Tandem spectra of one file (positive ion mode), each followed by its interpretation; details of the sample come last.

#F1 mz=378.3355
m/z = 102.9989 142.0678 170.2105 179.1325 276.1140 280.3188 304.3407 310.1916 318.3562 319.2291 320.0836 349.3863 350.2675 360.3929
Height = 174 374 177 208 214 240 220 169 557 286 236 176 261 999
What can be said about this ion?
Composition C22H45NNaO2+; not identified further. Another ion of the same compound would help confirm this. Much of the strong signal is not assigned to this ion. Elutes at 1658 s.

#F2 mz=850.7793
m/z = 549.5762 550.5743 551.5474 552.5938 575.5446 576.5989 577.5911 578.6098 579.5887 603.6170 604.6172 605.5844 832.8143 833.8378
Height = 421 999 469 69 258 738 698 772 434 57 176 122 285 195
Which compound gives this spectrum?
Tentative composition C53H102NO6+. What was isolated is the M+2 isotope of that ion. Elutes at 1670 s.

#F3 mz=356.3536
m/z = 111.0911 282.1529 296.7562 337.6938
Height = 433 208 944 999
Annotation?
Tentative composition C22H46NO2+. Elutes at 1662 s.

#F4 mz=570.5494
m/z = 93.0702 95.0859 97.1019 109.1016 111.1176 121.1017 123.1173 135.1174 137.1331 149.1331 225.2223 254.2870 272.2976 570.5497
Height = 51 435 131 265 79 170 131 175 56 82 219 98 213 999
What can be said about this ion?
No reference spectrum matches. Candidate ion formulas, none certain: C35H72NO4+ (79% of fragment height). Fragments with one fitting formula: 149.1331 C11H17+, 137.1331 C10H17+, 135.1174 C10H15+, 123.1173 C9H15+, 121.1017 C9H13+, 111.1176 C8H15+, 109.1016 C8H13+, 97.1019 C7H13+, 95.0859 C7H11+, 93.0702 C7H9+. Elutes at 1667 s.

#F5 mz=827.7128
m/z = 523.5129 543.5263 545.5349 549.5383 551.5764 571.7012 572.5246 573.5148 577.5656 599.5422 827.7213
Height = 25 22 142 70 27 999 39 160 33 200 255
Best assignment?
Composition C51H96NaO6+; not identified further. This scan alone may not settle the call. Elutes at 1671 s.

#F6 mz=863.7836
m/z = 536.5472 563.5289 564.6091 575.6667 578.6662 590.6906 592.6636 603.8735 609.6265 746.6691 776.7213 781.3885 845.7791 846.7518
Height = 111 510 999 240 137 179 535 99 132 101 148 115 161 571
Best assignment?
Tentative composition C53H103N2O6+. Another ion of the same compound would help confirm this. Elutes at 1669 s.

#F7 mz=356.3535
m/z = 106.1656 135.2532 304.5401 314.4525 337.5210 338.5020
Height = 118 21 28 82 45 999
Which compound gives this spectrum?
Tentative composition C22H46NO2+. This scan alone may not settle the call. Much of the strong signal is not assigned to this ion. Elutes at 1671 s.

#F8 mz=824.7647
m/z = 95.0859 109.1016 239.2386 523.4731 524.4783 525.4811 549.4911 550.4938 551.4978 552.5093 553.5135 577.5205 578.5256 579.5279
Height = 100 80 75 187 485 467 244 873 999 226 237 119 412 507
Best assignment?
Tentative composition C51H100NO6+. What was isolated is the M+2 isotope of that ion. Elutes at 1668 s.

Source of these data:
Source: Homo sapiens
MS platform: LTQ Orbitrap Velos
Material: cells
Treatment: viral protein orf10 plasmid
Strain: HEK293T
Time: 48 h
Study: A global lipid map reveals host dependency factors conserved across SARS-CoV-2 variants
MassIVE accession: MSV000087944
